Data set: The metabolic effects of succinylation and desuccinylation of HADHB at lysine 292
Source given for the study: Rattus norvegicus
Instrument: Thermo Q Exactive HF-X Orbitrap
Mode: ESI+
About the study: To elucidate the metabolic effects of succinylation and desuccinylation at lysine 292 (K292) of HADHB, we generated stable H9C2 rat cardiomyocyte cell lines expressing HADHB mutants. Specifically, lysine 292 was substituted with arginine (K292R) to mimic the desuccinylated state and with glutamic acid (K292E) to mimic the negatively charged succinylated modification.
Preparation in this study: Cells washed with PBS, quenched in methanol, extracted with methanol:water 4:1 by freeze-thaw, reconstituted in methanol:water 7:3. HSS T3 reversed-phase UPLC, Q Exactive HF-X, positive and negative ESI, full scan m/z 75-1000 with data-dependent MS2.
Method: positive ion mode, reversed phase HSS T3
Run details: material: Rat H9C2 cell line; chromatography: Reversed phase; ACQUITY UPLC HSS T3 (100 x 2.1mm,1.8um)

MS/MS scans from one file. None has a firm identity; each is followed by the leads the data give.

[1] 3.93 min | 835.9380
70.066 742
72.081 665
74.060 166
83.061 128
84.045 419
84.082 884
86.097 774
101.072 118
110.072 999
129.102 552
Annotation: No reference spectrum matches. No formula scored well. Fragments with one fitting formula: 101.072 C4H9N2O+, 86.097 C5H12N+, 84.082 C5H10N+, 84.045 C4H6NO+, 83.061 C4H7N2+, 74.060 C3H8NO+, 72.081 C4H10N+, 70.066 C4H8N+. Commonly read as 86.097 (leucine or isoleucine immonium), 84.082 (lysine or pipecolate immonium), 84.045 (glutamate or glutamine fragment), though other structures fit.

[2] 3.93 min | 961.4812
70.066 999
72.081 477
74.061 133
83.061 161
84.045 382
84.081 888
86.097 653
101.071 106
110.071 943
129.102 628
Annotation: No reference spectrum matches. No formula scored well. Fragments with one fitting formula: 110.071 C5H8N3+, 101.071 C4H9N2O+, 86.097 C5H12N+, 84.081 C5H10N+, 84.045 C4H6NO+, 83.061 C4H7N2+, 74.061 C3H8NO+, 72.081 C4H10N+, 70.066 C4H8N+. Commonly read as 110.071 (histidine immonium), 86.097 (leucine or isoleucine immonium), 84.081 (lysine or pipecolate immonium), though other structures fit.

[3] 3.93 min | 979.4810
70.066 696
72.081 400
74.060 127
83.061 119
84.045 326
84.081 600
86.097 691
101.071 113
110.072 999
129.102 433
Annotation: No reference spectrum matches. No formula scored well. Fragments with one fitting formula: 101.071 C4H9N2O+, 86.097 C5H12N+, 84.081 C5H10N+, 83.061 C4H7N2+, 74.060 C3H8NO+, 72.081 C4H10N+, 70.066 C4H8N+. Commonly read as 86.097 (leucine or isoleucine immonium), 84.081 (lysine or pipecolate immonium), 70.066 (proline immonium), though other structures fit.

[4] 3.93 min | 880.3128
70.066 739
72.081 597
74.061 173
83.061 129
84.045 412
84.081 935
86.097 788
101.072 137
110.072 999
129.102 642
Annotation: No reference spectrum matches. No formula scored well. Fragments with one fitting formula: 101.072 C4H9N2O+, 86.097 C5H12N+, 84.081 C5H10N+, 83.061 C4H7N2+, 74.061 C3H8NO+, 72.081 C4H10N+, 70.066 C4H8N+. Commonly read as 86.097 (leucine or isoleucine immonium), 84.081 (lysine or pipecolate immonium), 70.066 (proline immonium), though other structures fit.

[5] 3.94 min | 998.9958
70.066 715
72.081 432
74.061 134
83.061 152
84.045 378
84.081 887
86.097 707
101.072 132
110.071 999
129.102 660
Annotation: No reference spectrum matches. No formula scored well. Fragments with one fitting formula: 110.071 C5H8N3+, 86.097 C5H12N+, 84.081 C5H10N+, 84.045 C4H6NO+, 83.061 C4H7N2+, 74.061 C3H8NO+, 72.081 C4H10N+, 70.066 C4H8N+. Commonly read as 110.071 (histidine immonium), 86.097 (leucine or isoleucine immonium), 84.081 (lysine or pipecolate immonium), though other structures fit.

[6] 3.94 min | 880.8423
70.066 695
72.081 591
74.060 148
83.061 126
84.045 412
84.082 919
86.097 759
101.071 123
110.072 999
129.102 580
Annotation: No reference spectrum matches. No formula scored well. Fragments with one fitting formula: 101.071 C4H9N2O+, 86.097 C5H12N+, 84.082 C5H10N+, 84.045 C4H6NO+, 83.061 C4H7N2+, 74.060 C3H8NO+, 72.081 C4H10N+, 70.066 C4H8N+. Commonly read as 86.097 (leucine or isoleucine immonium), 84.082 (lysine or pipecolate immonium), 84.045 (glutamate or glutamine fragment), though other structures fit.

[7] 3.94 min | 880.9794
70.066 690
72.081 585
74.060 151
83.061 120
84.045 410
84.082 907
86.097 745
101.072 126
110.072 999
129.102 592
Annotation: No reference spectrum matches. No formula scored well. Fragments with one fitting formula: 101.072 C4H9N2O+, 86.097 C5H12N+, 84.082 C5H10N+, 84.045 C4H6NO+, 83.061 C4H7N2+, 74.060 C3H8NO+, 72.081 C4H10N+, 70.066 C4H8N+. Commonly read as 86.097 (leucine or isoleucine immonium), 84.082 (lysine or pipecolate immonium), 84.045 (glutamate or glutamine fragment), though other structures fit.

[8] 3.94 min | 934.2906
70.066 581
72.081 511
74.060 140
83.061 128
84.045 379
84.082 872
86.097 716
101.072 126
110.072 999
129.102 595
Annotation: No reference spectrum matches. No formula scored well. Fragments with one fitting formula: 101.072 C4H9N2O+, 86.097 C5H12N+, 84.082 C5H10N+, 84.045 C4H6NO+, 83.061 C4H7N2+, 74.060 C3H8NO+, 72.081 C4H10N+, 70.066 C4H8N+. Commonly read as 86.097 (leucine or isoleucine immonium), 84.082 (lysine or pipecolate immonium), 84.045 (glutamate or glutamine fragment), though other structures fit.

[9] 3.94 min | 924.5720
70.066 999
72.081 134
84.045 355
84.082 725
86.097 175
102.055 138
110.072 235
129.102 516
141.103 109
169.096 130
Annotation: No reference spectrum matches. No formula scored well. Fragments with one fitting formula: 102.055 C4H8NO2+, 86.097 C5H12N+, 72.081 C4H10N+, 70.066 C4H8N+. Commonly read as 86.097 (leucine or isoleucine immonium), 70.066 (proline immonium), though other structures fit.

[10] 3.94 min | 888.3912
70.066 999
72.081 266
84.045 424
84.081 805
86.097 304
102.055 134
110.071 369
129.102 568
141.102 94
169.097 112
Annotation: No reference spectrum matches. No formula scored well. Fragments with one fitting formula: 110.071 C5H8N3+, 102.055 C4H8NO2+, 86.097 C5H12N+, 84.081 C5H10N+, 84.045 C4H6NO+, 72.081 C4H10N+, 70.066 C4H8N+. Commonly read as 110.071 (histidine immonium), 86.097 (leucine or isoleucine immonium), 84.081 (lysine or pipecolate immonium), though other structures fit.

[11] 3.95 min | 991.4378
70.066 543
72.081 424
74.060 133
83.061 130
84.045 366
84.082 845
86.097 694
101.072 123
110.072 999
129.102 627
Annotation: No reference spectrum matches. No formula scored well. Fragments with one fitting formula: 101.072 C4H9N2O+, 86.097 C5H12N+, 84.082 C5H10N+, 84.045 C4H6NO+, 83.061 C4H7N2+, 74.060 C3H8NO+, 72.081 C4H10N+, 70.066 C4H8N+. Commonly read as 86.097 (leucine or isoleucine immonium), 84.082 (lysine or pipecolate immonium), 84.045 (glutamate or glutamine fragment), though other structures fit.

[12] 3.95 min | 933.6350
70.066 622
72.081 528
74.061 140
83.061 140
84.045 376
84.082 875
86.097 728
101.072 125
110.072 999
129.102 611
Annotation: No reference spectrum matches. No formula scored well. Fragments with one fitting formula: 101.072 C4H9N2O+, 86.097 C5H12N+, 84.045 C4H6NO+, 83.061 C4H7N2+, 74.061 C3H8NO+, 72.081 C4H10N+, 70.066 C4H8N+. Commonly read as 86.097 (leucine or isoleucine immonium), 84.045 (glutamate or glutamine fragment), 70.066 (proline immonium), though other structures fit.

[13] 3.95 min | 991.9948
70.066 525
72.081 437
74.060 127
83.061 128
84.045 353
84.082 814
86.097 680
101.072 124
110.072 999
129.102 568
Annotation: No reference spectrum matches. No formula scored well. Fragments with one fitting formula: 101.072 C4H9N2O+, 86.097 C5H12N+, 84.082 C5H10N+, 84.045 C4H6NO+, 83.061 C4H7N2+, 74.060 C3H8NO+, 72.081 C4H10N+, 70.066 C4H8N+. Commonly read as 86.097 (leucine or isoleucine immonium), 84.082 (lysine or pipecolate immonium), 84.045 (glutamate or glutamine fragment), though other structures fit.

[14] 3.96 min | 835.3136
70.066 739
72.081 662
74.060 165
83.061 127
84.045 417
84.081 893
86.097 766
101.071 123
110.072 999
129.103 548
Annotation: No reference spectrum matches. No formula scored well. Fragments with one fitting formula: 101.071 C4H9N2O+, 86.097 C5H12N+, 84.081 C5H10N+, 84.045 C4H6NO+, 74.060 C3H8NO+, 72.081 C4H10N+, 70.066 C4H8N+. Commonly read as 86.097 (leucine or isoleucine immonium), 84.081 (lysine or pipecolate immonium), 84.045 (glutamate or glutamine fragment), though other structures fit.

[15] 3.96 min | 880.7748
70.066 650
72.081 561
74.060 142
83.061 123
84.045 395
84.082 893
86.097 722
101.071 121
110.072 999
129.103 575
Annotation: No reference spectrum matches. No formula scored well. Fragments with one fitting formula: 101.071 C4H9N2O+, 86.097 C5H12N+, 84.082 C5H10N+, 84.045 C4H6NO+, 74.060 C3H8NO+, 72.081 C4H10N+, 70.066 C4H8N+. Commonly read as 86.097 (leucine or isoleucine immonium), 84.082 (lysine or pipecolate immonium), 84.045 (glutamate or glutamine fragment), though other structures fit.

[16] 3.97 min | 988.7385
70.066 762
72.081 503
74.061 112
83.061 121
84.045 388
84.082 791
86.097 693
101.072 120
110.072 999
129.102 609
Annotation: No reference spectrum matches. No formula scored well. Fragments with one fitting formula: 101.072 C4H9N2O+, 86.097 C5H12N+, 84.045 C4H6NO+, 83.061 C4H7N2+, 74.061 C3H8NO+, 72.081 C4H10N+, 70.066 C4H8N+. Commonly read as 86.097 (leucine or isoleucine immonium), 84.045 (glutamate or glutamine fragment), 70.066 (proline immonium), though other structures fit.

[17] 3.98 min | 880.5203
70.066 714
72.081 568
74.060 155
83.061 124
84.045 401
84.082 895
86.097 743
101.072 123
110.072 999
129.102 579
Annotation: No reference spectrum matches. No formula scored well. Fragments with one fitting formula: 101.072 C4H9N2O+, 86.097 C5H12N+, 84.082 C5H10N+, 84.045 C4H6NO+, 83.061 C4H7N2+, 74.060 C3H8NO+, 72.081 C4H10N+, 70.066 C4H8N+. Commonly read as 86.097 (leucine or isoleucine immonium), 84.082 (lysine or pipecolate immonium), 84.045 (glutamate or glutamine fragment), though other structures fit.

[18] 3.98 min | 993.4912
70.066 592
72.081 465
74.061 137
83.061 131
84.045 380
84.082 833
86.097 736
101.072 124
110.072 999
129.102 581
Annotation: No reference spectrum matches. No formula scored well. Fragments with one fitting formula: 101.072 C4H9N2O+, 86.097 C5H12N+, 84.082 C5H10N+, 84.045 C4H6NO+, 83.061 C4H7N2+, 74.061 C3H8NO+, 72.081 C4H10N+, 70.066 C4H8N+. Commonly read as 86.097 (leucine or isoleucine immonium), 84.082 (lysine or pipecolate immonium), 84.045 (glutamate or glutamine fragment), though other structures fit.

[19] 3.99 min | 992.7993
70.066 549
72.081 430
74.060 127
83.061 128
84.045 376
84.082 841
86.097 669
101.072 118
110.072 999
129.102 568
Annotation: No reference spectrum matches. No formula scored well. Fragments with one fitting formula: 101.072 C4H9N2O+, 86.097 C5H12N+, 84.082 C5H10N+, 84.045 C4H6NO+, 83.061 C4H7N2+, 74.060 C3H8NO+, 72.081 C4H10N+, 70.066 C4H8N+. Commonly read as 86.097 (leucine or isoleucine immonium), 84.082 (lysine or pipecolate immonium), 84.045 (glutamate or glutamine fragment), though other structures fit.

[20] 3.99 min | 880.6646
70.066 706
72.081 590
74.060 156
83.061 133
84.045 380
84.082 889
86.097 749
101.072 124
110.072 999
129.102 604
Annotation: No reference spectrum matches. No formula scored well. Fragments with one fitting formula: 101.072 C4H9N2O+, 86.097 C5H12N+, 84.045 C4H6NO+, 83.061 C4H7N2+, 74.060 C3H8NO+, 72.081 C4H10N+, 70.066 C4H8N+. Commonly read as 86.097 (leucine or isoleucine immonium), 84.045 (glutamate or glutamine fragment), 70.066 (proline immonium), though other structures fit.

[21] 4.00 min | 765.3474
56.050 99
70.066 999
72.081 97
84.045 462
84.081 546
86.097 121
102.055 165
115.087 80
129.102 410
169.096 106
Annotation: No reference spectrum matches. No formula scored well. Fragments with one fitting formula: 115.087 C5H11N2O+, 102.055 C4H8NO2+, 86.097 C5H12N+, 84.081 C5H10N+, 84.045 C4H6NO+, 72.081 C4H10N+, 70.066 C4H8N+, 56.050 C3H6N+. Commonly read as 84.081 (lysine or pipecolate immonium), 84.045 (glutamate or glutamine fragment), 70.066 (proline immonium), though other structures fit.

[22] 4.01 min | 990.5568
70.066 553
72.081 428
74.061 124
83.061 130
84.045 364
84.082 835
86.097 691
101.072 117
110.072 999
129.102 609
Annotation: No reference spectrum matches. No formula scored well. Fragments with one fitting formula: 101.072 C4H9N2O+, 86.097 C5H12N+, 84.082 C5H10N+, 84.045 C4H6NO+, 83.061 C4H7N2+, 74.061 C3H8NO+, 72.081 C4H10N+, 70.066 C4H8N+. Commonly read as 86.097 (leucine or isoleucine immonium), 84.082 (lysine or pipecolate immonium), 84.045 (glutamate or glutamine fragment), though other structures fit.

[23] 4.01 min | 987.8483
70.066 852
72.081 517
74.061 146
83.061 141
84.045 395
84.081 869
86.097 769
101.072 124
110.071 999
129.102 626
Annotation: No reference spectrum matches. No formula scored well. Fragments with one fitting formula: 110.071 C5H8N3+, 101.072 C4H9N2O+, 86.097 C5H12N+, 84.081 C5H10N+, 84.045 C4H6NO+, 83.061 C4H7N2+, 74.061 C3H8NO+, 72.081 C4H10N+, 70.066 C4H8N+. Commonly read as 110.071 (histidine immonium), 86.097 (leucine or isoleucine immonium), 84.081 (lysine or pipecolate immonium), though other structures fit.

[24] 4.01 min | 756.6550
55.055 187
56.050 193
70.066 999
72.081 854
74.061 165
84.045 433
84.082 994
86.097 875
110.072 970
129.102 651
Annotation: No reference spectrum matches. No formula scored well. Fragments with one fitting formula: 86.097 C5H12N+, 84.082 C5H10N+, 84.045 C4H6NO+, 74.061 C3H8NO+, 72.081 C4H10N+, 70.066 C4H8N+, 56.050 C3H6N+, 55.055 C4H7+. Commonly read as 86.097 (leucine or isoleucine immonium), 84.082 (lysine or pipecolate immonium), 84.045 (glutamate or glutamine fragment), though other structures fit.

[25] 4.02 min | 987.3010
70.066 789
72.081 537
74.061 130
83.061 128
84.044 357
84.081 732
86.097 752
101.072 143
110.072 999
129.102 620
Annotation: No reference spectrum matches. No formula scored well. Fragments with one fitting formula: 101.072 C4H9N2O+, 86.097 C5H12N+, 84.081 C5H10N+, 84.044 C4H6NO+, 83.061 C4H7N2+, 74.061 C3H8NO+, 72.081 C4H10N+, 70.066 C4H8N+. Commonly read as 86.097 (leucine or isoleucine immonium), 84.081 (lysine or pipecolate immonium), 84.044 (glutamate or glutamine fragment), though other structures fit.

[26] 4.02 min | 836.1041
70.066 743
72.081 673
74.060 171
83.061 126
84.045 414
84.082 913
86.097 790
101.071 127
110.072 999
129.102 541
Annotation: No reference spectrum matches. No formula scored well. Fragments with one fitting formula: 101.071 C4H9N2O+, 86.097 C5H12N+, 84.082 C5H10N+, 84.045 C4H6NO+, 83.061 C4H7N2+, 74.060 C3H8NO+, 72.081 C4H10N+, 70.066 C4H8N+. Commonly read as 86.097 (leucine or isoleucine immonium), 84.082 (lysine or pipecolate immonium), 84.045 (glutamate or glutamine fragment), though other structures fit.

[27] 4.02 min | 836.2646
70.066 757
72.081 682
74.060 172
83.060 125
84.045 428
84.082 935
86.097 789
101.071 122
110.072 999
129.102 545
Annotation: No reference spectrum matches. No formula scored well. Fragments with one fitting formula: 101.071 C4H9N2O+, 86.097 C5H12N+, 84.082 C5H10N+, 84.045 C4H6NO+, 83.060 C4H7N2+, 74.060 C3H8NO+, 72.081 C4H10N+, 70.066 C4H8N+. Commonly read as 86.097 (leucine or isoleucine immonium), 84.082 (lysine or pipecolate immonium), 84.045 (glutamate or glutamine fragment), though other structures fit.

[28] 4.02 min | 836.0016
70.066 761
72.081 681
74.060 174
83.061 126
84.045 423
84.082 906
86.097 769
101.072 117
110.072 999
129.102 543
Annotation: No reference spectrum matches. No formula scored well. Fragments with one fitting formula: 101.072 C4H9N2O+, 86.097 C5H12N+, 84.082 C5H10N+, 84.045 C4H6NO+, 83.061 C4H7N2+, 74.060 C3H8NO+, 72.081 C4H10N+, 70.066 C4H8N+. Commonly read as 86.097 (leucine or isoleucine immonium), 84.082 (lysine or pipecolate immonium), 84.045 (glutamate or glutamine fragment), though other structures fit.

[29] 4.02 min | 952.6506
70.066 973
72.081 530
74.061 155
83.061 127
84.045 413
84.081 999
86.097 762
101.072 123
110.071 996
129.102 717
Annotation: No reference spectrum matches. No formula scored well. Fragments with one fitting formula: 110.071 C5H8N3+, 101.072 C4H9N2O+, 86.097 C5H12N+, 84.081 C5H10N+, 84.045 C4H6NO+, 83.061 C4H7N2+, 74.061 C3H8NO+, 72.081 C4H10N+, 70.066 C4H8N+. Commonly read as 110.071 (histidine immonium), 86.097 (leucine or isoleucine immonium), 84.081 (lysine or pipecolate immonium), though other structures fit.

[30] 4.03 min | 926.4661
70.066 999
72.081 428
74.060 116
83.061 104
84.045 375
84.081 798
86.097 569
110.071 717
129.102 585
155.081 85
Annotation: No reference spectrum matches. No formula scored well. Fragments with one fitting formula: 110.071 C5H8N3+, 86.097 C5H12N+, 84.081 C5H10N+, 84.045 C4H6NO+, 83.061 C4H7N2+, 74.060 C3H8NO+, 72.081 C4H10N+, 70.066 C4H8N+. Commonly read as 110.071 (histidine immonium), 86.097 (leucine or isoleucine immonium), 84.081 (lysine or pipecolate immonium), though other structures fit.
